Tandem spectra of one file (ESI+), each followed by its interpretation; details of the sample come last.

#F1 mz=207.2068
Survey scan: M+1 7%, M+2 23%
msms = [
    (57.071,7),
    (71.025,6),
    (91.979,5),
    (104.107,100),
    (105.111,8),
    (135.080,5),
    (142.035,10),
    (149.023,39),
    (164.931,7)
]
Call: Tentative composition C10H27N2O2+. Estimated probability 0.87. RT 4.1 min. Collision energy 30.
Assigned peaks: m/z 57.071 C4H9+ loss of C6H18N2O2; m/z 104.107 C5H14NO+ loss of C5H13NO

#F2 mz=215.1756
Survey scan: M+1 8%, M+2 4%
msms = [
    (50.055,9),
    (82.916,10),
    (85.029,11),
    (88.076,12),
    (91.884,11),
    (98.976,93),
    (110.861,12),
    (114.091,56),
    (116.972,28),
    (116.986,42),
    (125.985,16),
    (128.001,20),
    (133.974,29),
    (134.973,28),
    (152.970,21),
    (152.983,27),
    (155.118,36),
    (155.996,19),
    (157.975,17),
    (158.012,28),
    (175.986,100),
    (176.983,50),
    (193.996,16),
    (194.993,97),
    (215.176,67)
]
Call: Tentative composition C11H23N2O2+. This spectrum alone may not be enough to confirm it. Much of the strong signal is not assigned to this ion. RT 4.1 min. Collision energy 30.

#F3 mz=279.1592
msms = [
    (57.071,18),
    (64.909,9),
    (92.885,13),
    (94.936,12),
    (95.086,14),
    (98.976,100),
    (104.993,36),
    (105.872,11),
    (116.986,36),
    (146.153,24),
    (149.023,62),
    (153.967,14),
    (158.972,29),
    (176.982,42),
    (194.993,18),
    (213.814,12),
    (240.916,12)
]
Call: Tentative composition C16H23O4+. Much of the strong signal is not assigned to this ion. The spectrum may be mixed. RT 4.1 min. Collision energy 30.

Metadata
Organism or sample type: Homo sapiens
Acquired on: Thermo Q Exactive Orbitrap
Material: cultured cells
Strain: mobilized peripheral blood CD34+ cells
Sample: group: mPB-CD34+; chromatography: Reversed phase; ACQUITY UPLC HSS T3 (150 x 2.1mm,1.8um)
Dataset: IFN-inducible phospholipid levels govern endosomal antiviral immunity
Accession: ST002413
